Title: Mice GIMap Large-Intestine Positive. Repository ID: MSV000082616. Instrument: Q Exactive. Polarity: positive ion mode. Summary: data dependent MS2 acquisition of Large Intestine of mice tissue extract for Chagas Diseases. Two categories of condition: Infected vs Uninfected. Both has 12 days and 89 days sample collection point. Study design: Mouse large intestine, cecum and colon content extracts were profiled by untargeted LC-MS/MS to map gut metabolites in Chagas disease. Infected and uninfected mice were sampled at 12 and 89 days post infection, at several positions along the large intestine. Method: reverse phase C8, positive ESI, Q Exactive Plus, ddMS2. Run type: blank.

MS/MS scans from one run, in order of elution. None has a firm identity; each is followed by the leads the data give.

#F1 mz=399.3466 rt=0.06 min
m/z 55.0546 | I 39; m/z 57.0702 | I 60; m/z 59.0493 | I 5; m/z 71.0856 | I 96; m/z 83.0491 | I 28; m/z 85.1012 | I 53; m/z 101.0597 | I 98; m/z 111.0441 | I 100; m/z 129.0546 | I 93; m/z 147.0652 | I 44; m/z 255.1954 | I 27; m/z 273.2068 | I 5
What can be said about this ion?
C24H47O4+; most likely C24H46O4 as [M+H]+. No structure assigned. Likely class: Fatty Acyls.
Annotated peaks: 273.2068: C15H29O4+ (C9H18 lost); 255.1954: C15H27O3+ (C9H20O lost); 147.0652: C6H11O4+; 129.0546: C6H9O3+; 111.0441: C6H7O2+; 101.0597: C5H9O2+; 85.1012: C6H13+; 83.0491: C5H7O+; 71.0856: C5H11+; 59.0493: C3H7O+; 57.0702: C4H9+; 55.0546: C4H7+
Structure candidates for C24H46O4 [M+H]+, most likely first: bis(7-methyloctyl) hexanedioate, CC(C)CCCCCCOC(=O)CCCCC(=O)OCCCCCCC(C)C (0.16); dinonyl hexanedioate, CCCCCCCCCOC(=O)CCCCC(=O)OCCCCCCCCC (0.03); other (0.81)

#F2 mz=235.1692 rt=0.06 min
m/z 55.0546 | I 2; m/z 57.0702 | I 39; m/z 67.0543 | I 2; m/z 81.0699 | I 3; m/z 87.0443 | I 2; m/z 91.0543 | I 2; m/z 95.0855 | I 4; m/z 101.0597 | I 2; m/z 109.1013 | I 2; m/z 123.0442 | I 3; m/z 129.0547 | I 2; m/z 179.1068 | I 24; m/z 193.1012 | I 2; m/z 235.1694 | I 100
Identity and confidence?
Tentatively 3,5-Ditert-butyl-4-hydroxybenzaldehyde, CC(C)(C)c1cc(C=O)cc(C(C)(C)C)c1O (C15H22O2, [M+H]+).
Annotated peaks: 235.1694: C15H23O2+ (precursor); 179.1068: C11H15O2+ (C4H8 lost); 123.0442: C7H7O2+ (C8H16 lost); 109.1013: C8H13+ (C7H10O2 lost); 101.0597: C5H9O2+ (C10H14 lost); 95.0855: C7H11+ (C8H12O2 lost); 91.0543: C7H7+ (C8H16O2 lost); 87.0443: C4H7O2+ (C11H16 lost); 81.0699: C6H9+ (C9H14O2 lost); 67.0543: C5H7+ (C10H16O2 lost); 57.0702: C4H9+ (C11H14O2 lost); 55.0546: C4H7+ (C11H16O2 lost)
Structure candidates for C15H22O2 [M+H]+, most likely first: 3,5-Ditert-butyl-4-hydroxybenzaldehyde, CC(C)(C)c1cc(C=O)cc(C(C)(C)C)c1O (0.52); 3,5-Di-tert-butylsalicylaldehyde, CC(C)(C)c1cc(C=O)c(O)c(C(C)(C)C)c1 (0.12); other (0.36)

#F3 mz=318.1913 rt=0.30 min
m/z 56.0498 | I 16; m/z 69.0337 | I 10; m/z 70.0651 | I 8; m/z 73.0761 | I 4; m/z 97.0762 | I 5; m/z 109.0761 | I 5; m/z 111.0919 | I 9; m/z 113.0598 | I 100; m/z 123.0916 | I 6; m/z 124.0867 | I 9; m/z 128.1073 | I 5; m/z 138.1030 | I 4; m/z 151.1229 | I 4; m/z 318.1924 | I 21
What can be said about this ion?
Candidate ion formulas, none certain: C15H28NO6+, score 0.57. Under C15H28NO6+: assigned ions: 128.1073 C7H14NO+, 113.0598 C6H9O2+, 70.0651 C4H8N+, 69.0337 C4H5O+, 56.0498 C3H6N+.

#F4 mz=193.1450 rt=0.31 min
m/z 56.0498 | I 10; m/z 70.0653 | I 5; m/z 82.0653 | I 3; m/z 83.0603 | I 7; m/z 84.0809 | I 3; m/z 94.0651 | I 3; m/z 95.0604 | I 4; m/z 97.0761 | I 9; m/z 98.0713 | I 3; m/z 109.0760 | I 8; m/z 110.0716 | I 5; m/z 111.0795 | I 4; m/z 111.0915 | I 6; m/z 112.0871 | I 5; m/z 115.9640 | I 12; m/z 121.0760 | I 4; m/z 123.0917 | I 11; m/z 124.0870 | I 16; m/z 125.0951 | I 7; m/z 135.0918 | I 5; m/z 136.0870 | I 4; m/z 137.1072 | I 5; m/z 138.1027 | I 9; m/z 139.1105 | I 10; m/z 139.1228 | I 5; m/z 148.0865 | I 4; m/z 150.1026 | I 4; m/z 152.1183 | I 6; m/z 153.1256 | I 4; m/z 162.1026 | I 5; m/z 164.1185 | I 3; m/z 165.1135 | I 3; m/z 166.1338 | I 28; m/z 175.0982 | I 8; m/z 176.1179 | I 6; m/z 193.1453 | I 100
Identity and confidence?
Best ion formula, uncertain: C10H17N4+. The call may need more than this one scan.
Annotated peaks: 193.1453: C10H17N4+ (precursor); 176.1179: C10H14N3+ (NH3 lost); 166.1338: C9H16N3+ (HCN lost); 165.1135: C8H13N4+ (C2H4 lost); 164.1185: C9H14N3+ (CH3N lost); 162.1026: C9H12N3+ (CH5N lost); 152.1183: C8H14N3+ (C2H3N lost); 150.1026: C8H12N3+ (C2H5N lost); 148.0865: C8H10N3+ (C2H7N lost); 139.1228: C8H15N2+ (C2H2N2 lost); 138.1027: C7H12N3+ (C3H5N lost); 137.1072: C8H13N2+ (C2H4N2 lost); 136.0870: C7H10N3+ (C3H7N lost); 135.0918: C8H11N2+ (C2H6N2 lost); 124.0870: C6H10N3+ (C4H7N lost); 123.0917: C7H11N2+ (C3H6N2 lost); 121.0760: C7H9N2+ (C3H8N2 lost); 112.0871: C5H10N3+ (C5H7N lost); 111.0915: C6H11N2+ (C4H6N2 lost); 110.0716: C5H8N3+ (C5H9N lost); 109.0760: C6H9N2+ (C4H8N2 lost); 98.0713: C4H8N3+ (C6H9N lost); 97.0761: C5H9N2+ (C5H8N2 lost); 95.0604: C5H7N2+ (C5H10N2 lost); 94.0651: C6H8N+ (C4H9N3 lost); 84.0809: C5H10N+ (C5H7N3 lost); 83.0603: C4H7N2+ (C6H10N2 lost); 82.0653: C5H8N+ (C5H9N3 lost); 70.0653: C4H8N+ (C6H9N3 lost); 56.0498: C3H6N+ (C7H11N3 lost)

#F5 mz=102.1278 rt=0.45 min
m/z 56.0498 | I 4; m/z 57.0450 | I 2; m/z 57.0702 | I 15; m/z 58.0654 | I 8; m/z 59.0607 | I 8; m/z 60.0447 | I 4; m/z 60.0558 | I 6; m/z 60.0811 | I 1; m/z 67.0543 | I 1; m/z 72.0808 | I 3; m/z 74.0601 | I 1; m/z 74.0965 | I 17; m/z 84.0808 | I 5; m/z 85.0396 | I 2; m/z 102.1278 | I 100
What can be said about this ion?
Tentatively Triethylamine, CCN(CC)CC (C6H15N, [M+H]+). Likely class: Organonitrogen compounds.
Annotated peaks: 102.1278: C6H16N+ (precursor); 74.0965: C4H12N+ (C2H4 lost); 72.0808: C4H10N+ (C2H6 lost); 60.0811: C3H10N+ (C3H6 lost); 58.0654: C3H8N+ (C3H8 lost); 57.0702: C4H9+ (C2H7N lost)
Structure candidates for C6H15N [M+H]+, most likely first: Triethylamine, CCN(CC)CC (0.59); N,N-dimethylbutylamine, CCCCN(C)C (0.04); hexylamine, CCCCCCN (0.03); other (0.34)

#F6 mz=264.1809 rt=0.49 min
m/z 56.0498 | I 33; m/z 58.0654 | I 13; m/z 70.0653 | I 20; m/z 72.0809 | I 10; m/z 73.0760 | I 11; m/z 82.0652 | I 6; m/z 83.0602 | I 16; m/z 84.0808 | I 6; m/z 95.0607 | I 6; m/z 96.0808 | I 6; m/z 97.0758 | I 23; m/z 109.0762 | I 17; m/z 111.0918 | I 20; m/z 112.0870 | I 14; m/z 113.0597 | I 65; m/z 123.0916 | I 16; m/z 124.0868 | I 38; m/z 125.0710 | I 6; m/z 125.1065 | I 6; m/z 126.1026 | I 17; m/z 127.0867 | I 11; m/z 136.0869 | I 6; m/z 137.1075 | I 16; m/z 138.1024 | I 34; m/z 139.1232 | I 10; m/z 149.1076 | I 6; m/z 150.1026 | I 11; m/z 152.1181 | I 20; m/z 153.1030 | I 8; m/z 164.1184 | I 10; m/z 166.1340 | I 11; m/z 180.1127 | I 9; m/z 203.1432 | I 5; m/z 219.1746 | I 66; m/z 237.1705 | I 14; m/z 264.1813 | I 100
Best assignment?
Losses from the precursor: HCN to 237.1705. Low-mass fragments fit 166.1340 C9H16N3+, 164.1184 C9H14N3+, 153.1030 C8H13N2O+, 152.1181 C8H14N3+, 150.1026 C8H12N3+, 149.1076 C9H13N2+, 139.1232 C8H15N2+, 138.1024 C7H12N3+, 137.1075 C8H13N2+, 136.0869 C7H10N3+, 127.0867 C6H11N2O+, 126.1026 C6H12N3+, 125.0710 C6H9N2O+, 124.0868 C6H10N3+, 123.0916 C7H11N2+, 112.0870 C5H10N3+, 111.0918 C6H11N2+, 109.0762 C6H9N2+, 97.0758 C5H9N2+, 95.0607 C5H7N2+, 84.0808 C5H10N+, 83.0602 C4H7N2+, 73.0760 C3H9N2+, 72.0809 C4H10N+, 70.0653 C4H8N+, 58.0654 C3H8N+, 56.0498 C3H6N+.

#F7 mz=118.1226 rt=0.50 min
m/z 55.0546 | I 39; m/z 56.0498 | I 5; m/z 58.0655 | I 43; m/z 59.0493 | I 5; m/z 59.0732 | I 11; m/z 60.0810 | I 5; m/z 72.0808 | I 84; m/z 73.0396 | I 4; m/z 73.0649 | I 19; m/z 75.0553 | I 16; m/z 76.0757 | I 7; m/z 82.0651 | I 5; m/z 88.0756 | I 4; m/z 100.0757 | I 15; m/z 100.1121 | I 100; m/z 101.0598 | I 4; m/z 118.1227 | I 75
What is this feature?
Likely N,N-Diethylethanolamine, CCN(CC)CCO (C6H15NO, [M+H]+). Likely class: Organonitrogen compounds.
Annotated peaks: 118.1227: C6H16NO+ (precursor); 100.1121: C6H14N+ (H2O lost); 88.0756: C4H10NO+ (C2H6 lost); 76.0757: C3H10NO+ (C3H6 lost); 73.0649: C4H9O+ (C2H7N lost); 72.0808: C4H10N+ (C2H6O lost); 60.0810: C3H10N+ (C3H6O lost); 59.0493: C3H7O+ (C3H9N lost); 58.0655: C3H8N+ (C3H8O lost); 56.0498: C3H6N+ (C3H10O lost); 55.0546: C4H7+ (C2H9NO lost)
Structure candidates for C6H15NO [M+H]+, most likely first: N,N-Diethylethanolamine, CCN(CC)CCO (0.77); other (0.23)

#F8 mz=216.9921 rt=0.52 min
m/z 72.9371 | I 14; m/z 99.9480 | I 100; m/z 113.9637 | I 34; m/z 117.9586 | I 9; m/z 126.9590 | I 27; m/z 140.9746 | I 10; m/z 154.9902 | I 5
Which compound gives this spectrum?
Likely inorganic or metal-containing ion.

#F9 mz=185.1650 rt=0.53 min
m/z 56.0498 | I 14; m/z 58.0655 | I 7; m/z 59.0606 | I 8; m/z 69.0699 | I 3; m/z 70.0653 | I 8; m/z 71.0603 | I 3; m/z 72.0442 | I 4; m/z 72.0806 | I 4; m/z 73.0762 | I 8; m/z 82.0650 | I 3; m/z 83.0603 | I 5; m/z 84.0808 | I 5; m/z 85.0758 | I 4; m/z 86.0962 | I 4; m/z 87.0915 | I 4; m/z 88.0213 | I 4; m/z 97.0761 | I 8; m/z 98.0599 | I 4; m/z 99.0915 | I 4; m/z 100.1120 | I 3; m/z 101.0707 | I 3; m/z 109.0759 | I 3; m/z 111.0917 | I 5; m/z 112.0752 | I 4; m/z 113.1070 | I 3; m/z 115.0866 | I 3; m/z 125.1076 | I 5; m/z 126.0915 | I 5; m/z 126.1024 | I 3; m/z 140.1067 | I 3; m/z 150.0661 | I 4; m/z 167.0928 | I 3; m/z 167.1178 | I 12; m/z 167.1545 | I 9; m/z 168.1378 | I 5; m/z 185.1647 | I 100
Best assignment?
Best ion formula, uncertain: C10H21N2O+.
Annotated peaks: 185.1647: C10H21N2O+ (precursor); 168.1378: C10H18NO+ (NH3 lost); 167.1545: C10H19N2+ (H2O lost); 140.1067: C8H14NO+ (C2H7N lost); 126.0915: C7H12NO+ (C3H9N lost); 125.1076: C7H13N2+ (C3H8O lost); 115.0866: C5H11N2O+ (C5H10 lost); 113.1070: C6H13N2+ (C4H8O lost); 112.0752: C6H10NO+ (C4H11N lost); 111.0917: C6H11N2+ (C4H10O lost); 101.0707: C4H9N2O+ (C6H12 lost); 100.1120: C6H14N+ (C4H7NO lost); 99.0915: C5H11N2+ (C5H10O lost); 98.0599: C5H8NO+ (C5H13N lost); 97.0761: C5H9N2+ (C5H12O lost); 87.0915: C4H11N2+ (C6H10O lost); 86.0962: C5H12N+ (C5H9NO lost); 85.0758: C4H9N2+ (C6H12O lost); 84.0808: C5H10N+ (C5H11NO lost); 83.0603: C4H7N2+ (C6H14O lost); 82.0650: C5H8N+ (C5H13NO lost); 73.0762: C3H9N2+ (C7H12O lost); 72.0806: C4H10N+ (C6H11NO lost); 72.0442: C3H6NO+ (C7H15N lost); 71.0603: C3H7N2+ (C7H14O lost); 70.0653: C4H8N+ (C6H13NO lost); 69.0699: C5H9+ (C5H12N2O lost); 59.0606: C2H7N2+ (C8H14O lost); 58.0655: C3H8N+ (C7H13NO lost); 56.0498: C3H6N+ (C7H15NO lost)

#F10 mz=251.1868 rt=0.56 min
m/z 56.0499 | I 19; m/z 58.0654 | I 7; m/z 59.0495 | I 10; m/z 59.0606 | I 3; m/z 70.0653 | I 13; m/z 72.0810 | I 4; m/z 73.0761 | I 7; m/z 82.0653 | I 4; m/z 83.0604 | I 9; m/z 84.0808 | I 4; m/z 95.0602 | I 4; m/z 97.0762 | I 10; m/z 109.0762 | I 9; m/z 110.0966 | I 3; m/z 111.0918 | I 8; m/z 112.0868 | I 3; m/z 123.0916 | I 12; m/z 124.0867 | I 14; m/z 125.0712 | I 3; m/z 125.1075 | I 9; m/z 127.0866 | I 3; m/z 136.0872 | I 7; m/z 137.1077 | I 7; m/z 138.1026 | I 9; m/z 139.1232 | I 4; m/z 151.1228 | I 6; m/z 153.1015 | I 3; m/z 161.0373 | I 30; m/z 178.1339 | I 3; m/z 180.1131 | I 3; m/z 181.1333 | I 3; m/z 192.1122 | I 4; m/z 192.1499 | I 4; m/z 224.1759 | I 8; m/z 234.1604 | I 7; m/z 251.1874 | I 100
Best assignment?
The ion is C13H23N4O+. This ion alone may not settle the call.
Annotated peaks: 251.1874: C13H23N4O+ (precursor); 234.1604: C13H20N3O+ (NH3 lost); 224.1759: C12H22N3O+ (HCN lost); 192.1499: C11H18N3+ (C2H5NO lost); 192.1122: C10H14N3O+ (C3H9N lost); 181.1333: C10H17N2O+ (C3H6N2 lost); 180.1131: C9H14N3O+ (C4H9N lost); 178.1339: C10H16N3+ (C3H7NO lost); 153.1015: C8H13N2O+ (C5H10N2 lost); 151.1228: C9H15N2+ (C4H8N2O lost); 139.1232: C8H15N2+ (C5H8N2O lost); 138.1026: C7H12N3+ (C6H11NO lost); 137.1077: C8H13N2+ (C5H10N2O lost); 136.0872: C7H10N3+ (C6H13NO lost); 127.0866: C6H11N2O+ (C7H12N2 lost); 125.1075: C7H13N2+ (C6H10N2O lost); 125.0712: C6H9N2O+ (C7H14N2 lost); 124.0867: C6H10N3+ (C7H13NO lost); 123.0916: C7H11N2+ (C6H12N2O lost); 112.0868: C5H10N3+ (C8H13NO lost); 111.0918: C6H11N2+ (C7H12N2O lost); 110.0966: C7H12N+ (C6H11N3O lost); 109.0762: C6H9N2+ (C7H14N2O lost); 97.0762: C5H9N2+ (C8H14N2O lost); 95.0602: C5H7N2+ (C8H16N2O lost); 84.0808: C5H10N+ (C8H13N3O lost); 83.0604: C4H7N2+ (C9H16N2O lost); 82.0653: C5H8N+ (C8H15N3O lost); 73.0761: C3H9N2+ (C10H14N2O lost); 72.0810: C4H10N+ (C9H13N3O lost); 70.0653: C4H8N+ (C9H15N3O lost); 59.0606: C2H7N2+ (C11H16N2O lost); 59.0495: C3H7O+ (C10H16N4 lost); 58.0654: C3H8N+ (C10H15N3O lost); 56.0499: C3H6N+ (C10H17N3O lost)

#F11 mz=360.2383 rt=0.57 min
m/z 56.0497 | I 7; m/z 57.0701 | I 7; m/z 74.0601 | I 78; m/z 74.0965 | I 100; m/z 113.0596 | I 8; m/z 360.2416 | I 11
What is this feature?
Candidate ion formulas, none certain: C18H34NO6+, score 0.88. Under C18H34NO6+: peaks explained: 113.0596 C6H9O2+, 74.0965 C4H12N+, 74.0601 C3H8NO+, 57.0701 C4H9+, 56.0497 C3H6N+.

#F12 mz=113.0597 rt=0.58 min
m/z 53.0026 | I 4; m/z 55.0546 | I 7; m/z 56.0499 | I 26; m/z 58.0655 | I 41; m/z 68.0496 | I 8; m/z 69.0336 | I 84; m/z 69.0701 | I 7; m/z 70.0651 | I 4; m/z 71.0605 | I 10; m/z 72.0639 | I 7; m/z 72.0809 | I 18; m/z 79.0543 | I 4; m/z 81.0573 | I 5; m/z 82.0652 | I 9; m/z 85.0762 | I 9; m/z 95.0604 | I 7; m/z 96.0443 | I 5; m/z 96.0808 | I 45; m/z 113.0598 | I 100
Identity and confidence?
The ion is C6H9O2+.

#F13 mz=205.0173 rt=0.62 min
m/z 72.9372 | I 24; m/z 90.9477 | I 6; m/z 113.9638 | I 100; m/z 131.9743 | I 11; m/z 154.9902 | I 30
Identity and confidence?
Likely inorganic or metal-containing ion.

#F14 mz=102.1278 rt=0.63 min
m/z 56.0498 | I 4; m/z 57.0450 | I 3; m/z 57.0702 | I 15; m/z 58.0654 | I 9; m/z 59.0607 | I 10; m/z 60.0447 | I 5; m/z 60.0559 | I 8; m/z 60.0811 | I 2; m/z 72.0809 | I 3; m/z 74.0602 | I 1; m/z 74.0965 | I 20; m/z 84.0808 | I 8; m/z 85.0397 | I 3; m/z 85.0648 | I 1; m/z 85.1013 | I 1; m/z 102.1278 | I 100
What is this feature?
Tentatively Triethylamine, CCN(CC)CC (C6H15N, [M+H]+). Likely class: Organonitrogen compounds.
Annotated peaks: 102.1278: C6H16N+ (precursor); 85.1013: C6H13+ (NH3 lost); 74.0965: C4H12N+ (C2H4 lost); 72.0809: C4H10N+ (C2H6 lost); 60.0811: C3H10N+ (C3H6 lost); 58.0654: C3H8N+ (C3H8 lost); 57.0702: C4H9+ (C2H7N lost)
Structure candidates for C6H15N [M+H]+, most likely first: Triethylamine, CCN(CC)CC (0.59); N,N-dimethylbutylamine, CCCCN(C)C (0.04); hexylamine, CCCCCCN (0.03); other (0.34)

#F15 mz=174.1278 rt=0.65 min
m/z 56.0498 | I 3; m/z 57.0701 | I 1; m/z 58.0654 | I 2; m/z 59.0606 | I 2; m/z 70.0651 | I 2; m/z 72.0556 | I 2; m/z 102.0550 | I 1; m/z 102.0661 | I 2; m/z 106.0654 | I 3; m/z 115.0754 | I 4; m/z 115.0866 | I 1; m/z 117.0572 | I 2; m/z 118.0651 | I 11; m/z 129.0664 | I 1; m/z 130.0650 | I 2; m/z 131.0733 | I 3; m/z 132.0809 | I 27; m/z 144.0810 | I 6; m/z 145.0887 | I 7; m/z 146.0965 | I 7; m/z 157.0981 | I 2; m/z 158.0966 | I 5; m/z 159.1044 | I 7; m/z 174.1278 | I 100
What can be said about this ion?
[M+H]+ of C12H15N; probably 2,2,4-Trimethyl-1,2-dihydroquinoline, CC1=CC(C)(C)Nc2ccccc21 or a near isomer. Likely class: Quinolines and derivatives.
Annotated peaks: 174.1278: C12H16N+ (precursor); 159.1044: C11H13N+•; 158.0966: C11H12N+ (CH4 lost); 146.0965: C10H12N+ (C2H4 lost); 145.0887: C10H11N+•; 144.0810: C10H10N+ (C2H6 lost); 132.0809: C9H10N+ (C3H6 lost); 131.0733: C9H9N+•; 130.0650: C9H8N+ (C3H8 lost); 118.0651: C8H8N+ (C4H8 lost); 106.0654: C7H8N+ (C5H8 lost); 70.0651: C4H8N+ (C8H8 lost); 58.0654: C3H8N+ (C9H8 lost); 57.0701: C4H9+ (C8H7N lost); 56.0498: C3H6N+ (C9H10 lost)
Structure candidates for C12H15N [M+H]+, most likely first: 2,2,4-Trimethyl-1,2-dihydroquinoline, CC1=CC(C)(C)Nc2ccccc21 (0.42); other (0.58)
